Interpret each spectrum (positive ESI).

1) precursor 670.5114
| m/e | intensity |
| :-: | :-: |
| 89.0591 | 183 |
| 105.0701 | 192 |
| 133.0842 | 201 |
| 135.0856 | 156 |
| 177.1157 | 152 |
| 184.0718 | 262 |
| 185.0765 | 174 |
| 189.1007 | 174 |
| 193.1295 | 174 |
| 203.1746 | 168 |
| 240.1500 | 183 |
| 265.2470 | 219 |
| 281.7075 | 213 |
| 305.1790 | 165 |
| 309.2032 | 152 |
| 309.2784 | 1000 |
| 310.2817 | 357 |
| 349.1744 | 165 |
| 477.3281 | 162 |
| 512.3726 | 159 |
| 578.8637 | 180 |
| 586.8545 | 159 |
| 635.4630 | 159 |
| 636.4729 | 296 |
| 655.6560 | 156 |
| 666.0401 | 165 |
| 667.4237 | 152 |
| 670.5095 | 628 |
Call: Ion formula probably C34H72NO11+. Another ion of the same compound would help confirm this. Retention 6.7 min.

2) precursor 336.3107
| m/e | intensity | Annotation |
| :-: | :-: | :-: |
| 89.0585 | 203 |  |
| 90.0638 | 51 |  |
| 95.0841 | 45 | C7H11+ |
| 99.1212 | 51 |  |
| 113.1315 | 97 | C8H17+ |
| 123.9019 | 53 |  |
| 133.0855 | 154 |  |
| 134.1032 | 46 |  |
| 151.0967 | 451 | C6H15O4+ (loss of C12H27N) |
| 152.1008 | 81 |  |
| 158.9653 | 53 |  |
| 169.1957 | 57 | C12H25+ (loss of C6H17NO4) |
| 174.1284 | 49 |  |
| 191.1786 | 60 |  |
| 201.0185 | 46 |  |
| 203.0331 | 73 |  |
| 214.2332 | 57 |  |
| 221.0900 | 62 |  |
| 257.2483 | 53 | C16H33O2+ (loss of C2H9NO2) |
| 291.2054 | 51 |  |
| 300.2644 | 47 |  |
| 302.2760 | 50 |  |
| 317.2778 | 44 |  |
| 319.2836 | 1000 | C18H39O4+ (loss of NH3) |
| 319.3335 | 58 |  |
| 320.2878 | 52 |  |
| 321.2894 | 60 |  |
| 336.3107 | 44 | C18H42NO4+ precursor |
Call: [M+NH4]+ of C18H38O4; probably Triethylene Glycol Monododecyl Ether, CCCCCCCCCCCCOCCOCCOCCO or a near isomer. Class: Organooxygen compounds. Estimated probability 0.74. Retention 7.0 min.
Candidates for C18H38O4 [M+NH4]+, with the chance of each: Triethylene Glycol Monododecyl Ether, CCCCCCCCCCCCOCCOCCOCCO 74% | something else 26%

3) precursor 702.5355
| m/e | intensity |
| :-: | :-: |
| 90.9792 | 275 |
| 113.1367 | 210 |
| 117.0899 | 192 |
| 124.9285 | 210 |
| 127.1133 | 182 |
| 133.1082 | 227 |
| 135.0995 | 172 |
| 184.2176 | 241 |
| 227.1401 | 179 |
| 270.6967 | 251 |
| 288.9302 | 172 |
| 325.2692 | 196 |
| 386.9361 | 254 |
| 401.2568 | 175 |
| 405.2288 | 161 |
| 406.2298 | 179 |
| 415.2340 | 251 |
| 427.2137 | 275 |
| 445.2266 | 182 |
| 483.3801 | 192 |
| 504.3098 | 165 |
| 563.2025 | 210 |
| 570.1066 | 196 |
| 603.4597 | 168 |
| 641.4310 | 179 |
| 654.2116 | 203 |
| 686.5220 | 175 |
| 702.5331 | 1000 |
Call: Ion formula probably C35H76NO12+. This scan alone may not settle the call. Some main peaks are unassigned, so the spectrum may be mixed. Retention 7.0 min.

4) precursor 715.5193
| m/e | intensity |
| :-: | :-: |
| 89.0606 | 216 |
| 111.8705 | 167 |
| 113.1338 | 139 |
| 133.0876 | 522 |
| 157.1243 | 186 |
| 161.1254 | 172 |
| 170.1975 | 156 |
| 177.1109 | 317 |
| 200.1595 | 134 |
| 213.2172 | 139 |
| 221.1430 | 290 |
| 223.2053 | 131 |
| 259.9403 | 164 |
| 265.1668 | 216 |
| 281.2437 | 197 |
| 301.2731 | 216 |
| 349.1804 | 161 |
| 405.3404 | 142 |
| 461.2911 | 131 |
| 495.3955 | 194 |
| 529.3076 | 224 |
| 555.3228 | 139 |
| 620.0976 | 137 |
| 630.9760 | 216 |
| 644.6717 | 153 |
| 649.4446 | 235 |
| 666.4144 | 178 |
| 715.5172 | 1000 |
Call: Ion formula probably C36H75O13+. This scan alone may not settle the call. Some main peaks are unassigned, so the spectrum may be mixed. Retention 6.8 min.

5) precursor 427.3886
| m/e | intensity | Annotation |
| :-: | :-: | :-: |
| 95.0899 | 43 |  |
| 116.8662 | 36 |  |
| 124.0811 | 59 |  |
| 133.0898 | 66 |  |
| 151.0899 | 34 |  |
| 151.1095 | 50 |  |
| 185.0955 | 43 |  |
| 309.2714 | 44 |  |
| 310.2704 | 46 |  |
| 323.8049 | 36 |  |
| 324.3252 | 1000 | C21H42NO+ (loss of C4H9NO2) |
| 324.3689 | 41 |  |
| 325.3305 | 365 |  |
| 326.3342 | 60 |  |
| 336.2637 | 36 |  |
| 345.8342 | 41 |  |
| 350.1656 | 46 |  |
| 365.3211 | 72 |  |
| 366.9491 | 35 |  |
| 371.2150 | 36 |  |
| 385.1782 | 43 |  |
| 407.3102 | 35 |  |
| 407.3482 | 38 |  |
| 408.3438 | 47 |  |
| 410.2985 | 51 |  |
| 410.3468 | 42 |  |
| 411.3098 | 40 |  |
| 427.3916 | 173 | C25H51N2O3+ precursor |
Call: Tentatively carboxymethyl-dimethyl-[3-(octadecanoylamino)propyl]azanium, CCCCCCCCCCCCCCCCCC(=O)NCCC[N+](C)(C)CC(=O)[O-] or a related isomer (C25H50N2O3, [M+H]+). This scan alone may not settle the call. Estimated probability 0.55. Retention 6.6 min.
Candidates for C25H50N2O3 [M+H]+, with the chance of each: carboxymethyl-dimethyl-[3-(octadecanoylamino)propyl]azanium, CCCCCCCCCCCCCCCCCC(=O)NCCC[N+](C)(C)CC(=O)[O-] 55% | CC(C)CCCCCCCCCCCCCCC(=O)NCCC[N+](C)(C)CC(=O)[O-] 4% | something else 41%

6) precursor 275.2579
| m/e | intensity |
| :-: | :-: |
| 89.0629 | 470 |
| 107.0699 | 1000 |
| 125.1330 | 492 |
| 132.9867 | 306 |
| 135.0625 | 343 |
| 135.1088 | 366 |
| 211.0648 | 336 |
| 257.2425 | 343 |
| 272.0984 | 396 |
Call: Tentatively 2-(2-dodecoxyethoxy)ethanol, CCCCCCCCCCCCOCCOCCO or a related isomer (C16H34O3, [M+H]+). Some main peaks are unassigned, so the spectrum may be mixed. Retention 7.0 min.

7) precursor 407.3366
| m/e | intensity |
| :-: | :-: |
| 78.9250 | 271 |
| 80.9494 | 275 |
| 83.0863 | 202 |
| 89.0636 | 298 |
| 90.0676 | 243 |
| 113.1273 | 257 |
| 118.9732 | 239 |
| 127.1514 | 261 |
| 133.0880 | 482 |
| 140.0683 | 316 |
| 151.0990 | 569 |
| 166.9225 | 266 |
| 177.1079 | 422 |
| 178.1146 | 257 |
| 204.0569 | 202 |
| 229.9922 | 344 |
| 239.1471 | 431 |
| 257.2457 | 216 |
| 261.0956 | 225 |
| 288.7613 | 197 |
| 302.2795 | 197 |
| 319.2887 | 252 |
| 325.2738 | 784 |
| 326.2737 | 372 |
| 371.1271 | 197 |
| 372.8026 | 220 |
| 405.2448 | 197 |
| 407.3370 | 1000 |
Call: Tentatively Laureth-5, CCCCCCCCCCCCOCCOCCOCCOCCOCCO or a related isomer (C22H46O6, [M+H]+). Some main peaks are unassigned, so the spectrum may be mixed. Retention 6.9 min.

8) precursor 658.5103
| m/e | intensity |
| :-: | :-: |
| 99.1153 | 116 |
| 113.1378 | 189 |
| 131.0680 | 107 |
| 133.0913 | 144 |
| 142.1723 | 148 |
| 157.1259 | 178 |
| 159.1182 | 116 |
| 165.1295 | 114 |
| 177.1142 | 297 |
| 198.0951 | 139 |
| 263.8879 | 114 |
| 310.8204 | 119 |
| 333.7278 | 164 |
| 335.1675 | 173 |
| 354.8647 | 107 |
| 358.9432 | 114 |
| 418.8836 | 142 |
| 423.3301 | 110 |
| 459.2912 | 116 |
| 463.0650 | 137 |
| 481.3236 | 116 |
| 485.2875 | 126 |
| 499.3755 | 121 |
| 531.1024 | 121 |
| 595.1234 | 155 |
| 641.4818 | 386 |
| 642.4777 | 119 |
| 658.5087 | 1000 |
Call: Ion formula probably C33H72NO11+. This scan alone may not settle the call. Retention 7.0 min.

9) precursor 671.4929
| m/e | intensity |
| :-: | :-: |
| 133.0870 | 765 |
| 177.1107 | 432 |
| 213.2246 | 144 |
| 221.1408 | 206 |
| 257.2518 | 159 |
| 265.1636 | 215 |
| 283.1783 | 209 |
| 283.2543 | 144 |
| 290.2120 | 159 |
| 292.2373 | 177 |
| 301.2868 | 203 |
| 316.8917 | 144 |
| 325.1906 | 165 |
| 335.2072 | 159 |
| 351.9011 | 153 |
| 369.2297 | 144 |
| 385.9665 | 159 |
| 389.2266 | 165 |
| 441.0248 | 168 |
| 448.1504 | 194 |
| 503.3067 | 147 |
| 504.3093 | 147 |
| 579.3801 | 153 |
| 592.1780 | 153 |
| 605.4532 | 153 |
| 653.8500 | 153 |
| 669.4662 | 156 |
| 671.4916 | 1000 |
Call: Ion formula probably C34H71O12+. This scan alone may not settle the call. Retention 6.8 min.

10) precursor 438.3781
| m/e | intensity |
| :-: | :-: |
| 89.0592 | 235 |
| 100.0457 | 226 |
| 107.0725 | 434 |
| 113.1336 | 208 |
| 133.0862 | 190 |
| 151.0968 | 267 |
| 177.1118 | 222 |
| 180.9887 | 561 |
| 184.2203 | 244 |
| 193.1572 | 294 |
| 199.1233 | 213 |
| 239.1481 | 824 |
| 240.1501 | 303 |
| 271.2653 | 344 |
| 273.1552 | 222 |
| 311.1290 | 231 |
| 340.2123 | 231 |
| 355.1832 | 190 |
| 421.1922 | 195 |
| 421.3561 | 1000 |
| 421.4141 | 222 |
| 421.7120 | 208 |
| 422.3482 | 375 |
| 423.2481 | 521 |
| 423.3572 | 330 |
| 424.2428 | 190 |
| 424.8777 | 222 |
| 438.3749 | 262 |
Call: The ion is C23H52NO6+. This scan alone may not settle the call. Retention 7.0 min.

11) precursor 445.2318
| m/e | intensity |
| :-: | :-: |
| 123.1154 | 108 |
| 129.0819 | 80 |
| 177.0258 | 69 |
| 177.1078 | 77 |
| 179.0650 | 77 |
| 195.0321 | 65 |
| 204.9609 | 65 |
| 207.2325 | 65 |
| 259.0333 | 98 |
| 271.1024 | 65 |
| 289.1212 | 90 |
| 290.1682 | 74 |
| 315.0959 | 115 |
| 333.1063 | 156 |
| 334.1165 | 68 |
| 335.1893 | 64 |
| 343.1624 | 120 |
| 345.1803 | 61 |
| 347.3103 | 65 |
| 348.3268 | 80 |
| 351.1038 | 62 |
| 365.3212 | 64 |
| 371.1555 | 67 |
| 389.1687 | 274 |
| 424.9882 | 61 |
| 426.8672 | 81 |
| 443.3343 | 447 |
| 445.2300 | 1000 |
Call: Ion formula probably C20H39NaO7P+. Another ion of the same compound would help confirm this. Retention 7.0 min.

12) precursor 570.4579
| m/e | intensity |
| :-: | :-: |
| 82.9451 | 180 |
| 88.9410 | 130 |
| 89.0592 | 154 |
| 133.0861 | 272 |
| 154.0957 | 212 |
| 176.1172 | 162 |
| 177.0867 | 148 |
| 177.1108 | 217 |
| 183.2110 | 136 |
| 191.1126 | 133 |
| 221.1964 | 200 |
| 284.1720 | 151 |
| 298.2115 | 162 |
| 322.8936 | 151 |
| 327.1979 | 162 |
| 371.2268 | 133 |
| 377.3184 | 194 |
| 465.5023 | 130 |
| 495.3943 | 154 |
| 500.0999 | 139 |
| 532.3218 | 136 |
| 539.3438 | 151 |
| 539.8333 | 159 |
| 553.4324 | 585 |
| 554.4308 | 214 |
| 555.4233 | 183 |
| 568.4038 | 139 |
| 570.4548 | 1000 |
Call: Ion formula probably C29H64NO9+. This scan alone may not settle the call. Retention 7.0 min.

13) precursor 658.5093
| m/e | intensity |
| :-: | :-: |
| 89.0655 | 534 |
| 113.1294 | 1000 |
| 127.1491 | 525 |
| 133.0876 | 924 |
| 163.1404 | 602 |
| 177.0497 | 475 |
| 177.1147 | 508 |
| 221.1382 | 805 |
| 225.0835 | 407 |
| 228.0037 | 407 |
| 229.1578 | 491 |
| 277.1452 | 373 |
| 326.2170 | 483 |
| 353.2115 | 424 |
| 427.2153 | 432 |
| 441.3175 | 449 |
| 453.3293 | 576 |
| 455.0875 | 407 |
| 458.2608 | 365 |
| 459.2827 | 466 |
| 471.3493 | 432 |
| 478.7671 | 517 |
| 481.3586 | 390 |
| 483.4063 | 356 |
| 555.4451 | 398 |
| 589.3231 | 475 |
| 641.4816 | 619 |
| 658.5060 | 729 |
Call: Ion formula probably C33H72NO11+. This scan alone may not settle the call. Retention 7.0 min.

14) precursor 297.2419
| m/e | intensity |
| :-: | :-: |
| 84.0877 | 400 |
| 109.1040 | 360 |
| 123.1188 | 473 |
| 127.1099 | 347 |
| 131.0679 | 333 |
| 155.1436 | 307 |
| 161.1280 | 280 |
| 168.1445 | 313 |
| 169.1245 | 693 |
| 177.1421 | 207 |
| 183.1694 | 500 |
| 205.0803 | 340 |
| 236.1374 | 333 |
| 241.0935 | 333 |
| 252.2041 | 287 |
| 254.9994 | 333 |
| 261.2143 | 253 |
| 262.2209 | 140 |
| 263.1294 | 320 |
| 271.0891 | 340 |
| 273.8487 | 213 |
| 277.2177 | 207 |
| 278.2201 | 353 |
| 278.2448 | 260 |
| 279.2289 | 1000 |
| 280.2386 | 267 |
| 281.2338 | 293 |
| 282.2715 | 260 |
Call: Ion formula probably C18H33O3+. Some main peaks are unassigned, so the spectrum may be mixed. Retention 6.6 min.

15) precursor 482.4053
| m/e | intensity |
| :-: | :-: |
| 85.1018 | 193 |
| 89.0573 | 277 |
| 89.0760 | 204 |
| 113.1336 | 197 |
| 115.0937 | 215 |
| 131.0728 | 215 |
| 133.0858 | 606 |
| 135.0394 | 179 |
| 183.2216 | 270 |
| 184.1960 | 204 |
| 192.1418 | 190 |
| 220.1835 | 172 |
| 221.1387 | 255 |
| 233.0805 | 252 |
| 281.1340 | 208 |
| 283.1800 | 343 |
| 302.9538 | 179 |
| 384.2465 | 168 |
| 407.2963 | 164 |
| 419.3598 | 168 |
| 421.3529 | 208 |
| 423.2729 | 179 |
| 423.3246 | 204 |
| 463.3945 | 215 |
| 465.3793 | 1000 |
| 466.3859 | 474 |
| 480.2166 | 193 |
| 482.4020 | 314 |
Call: The ion is C25H56NO7+. This scan alone may not settle the call. Some main peaks are unassigned, so the spectrum may be mixed. Retention 7.0 min.

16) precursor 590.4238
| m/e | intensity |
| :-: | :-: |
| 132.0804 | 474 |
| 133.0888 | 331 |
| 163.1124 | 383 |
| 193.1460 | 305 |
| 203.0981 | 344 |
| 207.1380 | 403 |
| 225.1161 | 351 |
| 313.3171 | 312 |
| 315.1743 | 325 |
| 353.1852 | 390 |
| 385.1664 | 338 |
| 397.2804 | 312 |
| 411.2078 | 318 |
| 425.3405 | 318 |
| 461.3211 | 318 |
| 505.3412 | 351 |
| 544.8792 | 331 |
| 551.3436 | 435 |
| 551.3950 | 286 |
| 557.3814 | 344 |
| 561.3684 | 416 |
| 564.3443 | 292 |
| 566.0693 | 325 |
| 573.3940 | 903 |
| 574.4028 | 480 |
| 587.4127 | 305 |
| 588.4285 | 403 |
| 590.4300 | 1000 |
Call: Ion formula probably C31H60NO9+. This scan alone may not settle the call. Some main peaks are unassigned, so the spectrum may be mixed. Retention 6.7 min.

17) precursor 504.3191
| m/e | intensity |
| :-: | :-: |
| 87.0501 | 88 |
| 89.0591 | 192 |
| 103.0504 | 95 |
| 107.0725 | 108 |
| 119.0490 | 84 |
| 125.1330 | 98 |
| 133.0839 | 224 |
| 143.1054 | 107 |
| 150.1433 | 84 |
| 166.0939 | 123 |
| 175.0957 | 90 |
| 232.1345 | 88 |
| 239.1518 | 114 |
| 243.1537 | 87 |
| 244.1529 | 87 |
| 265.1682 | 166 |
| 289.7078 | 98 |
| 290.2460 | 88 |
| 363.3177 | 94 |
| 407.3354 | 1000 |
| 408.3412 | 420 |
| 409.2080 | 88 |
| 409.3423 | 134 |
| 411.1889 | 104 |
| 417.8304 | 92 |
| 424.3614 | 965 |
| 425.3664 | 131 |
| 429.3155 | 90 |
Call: Ion formula probably C22H50NO9S+. This scan alone may not settle the call. Retention 6.4 min.

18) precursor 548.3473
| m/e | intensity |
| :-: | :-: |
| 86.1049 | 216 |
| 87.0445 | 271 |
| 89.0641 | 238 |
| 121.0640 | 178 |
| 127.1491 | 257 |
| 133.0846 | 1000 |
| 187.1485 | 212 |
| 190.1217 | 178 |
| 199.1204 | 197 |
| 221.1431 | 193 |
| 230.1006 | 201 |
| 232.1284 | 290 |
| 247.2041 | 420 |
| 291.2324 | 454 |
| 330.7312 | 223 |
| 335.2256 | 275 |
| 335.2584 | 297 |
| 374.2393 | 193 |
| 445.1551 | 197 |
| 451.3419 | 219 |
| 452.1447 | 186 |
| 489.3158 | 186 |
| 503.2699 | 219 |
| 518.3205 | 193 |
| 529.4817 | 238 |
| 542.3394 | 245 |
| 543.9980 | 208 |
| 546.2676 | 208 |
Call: Ion formula probably C24H54NO10S+. This scan alone may not settle the call. Retention 6.4 min.

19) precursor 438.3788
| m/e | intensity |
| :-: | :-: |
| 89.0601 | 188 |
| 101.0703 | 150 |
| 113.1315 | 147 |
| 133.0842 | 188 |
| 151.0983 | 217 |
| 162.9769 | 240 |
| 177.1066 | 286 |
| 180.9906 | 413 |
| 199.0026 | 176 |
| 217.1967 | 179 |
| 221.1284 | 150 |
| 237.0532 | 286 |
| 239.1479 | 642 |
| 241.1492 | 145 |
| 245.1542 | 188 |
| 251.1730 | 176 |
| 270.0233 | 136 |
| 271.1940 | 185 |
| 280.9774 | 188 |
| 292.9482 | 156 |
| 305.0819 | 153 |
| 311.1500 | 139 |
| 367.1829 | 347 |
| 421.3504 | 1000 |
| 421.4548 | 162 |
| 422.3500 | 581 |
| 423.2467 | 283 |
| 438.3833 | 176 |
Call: The ion is C23H52NO6+. This scan alone may not settle the call. Some main peaks are unassigned, so the spectrum may be mixed. Retention 7.0 min.

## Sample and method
Sample origin: Homo sapiens
MS platform: maXis
Method: C18 positive ESI, maXis Q-TOF
Treatment: personal products resumed
Clinical group: healthy
Material: skin swab, Arm
Time: week 9
Title: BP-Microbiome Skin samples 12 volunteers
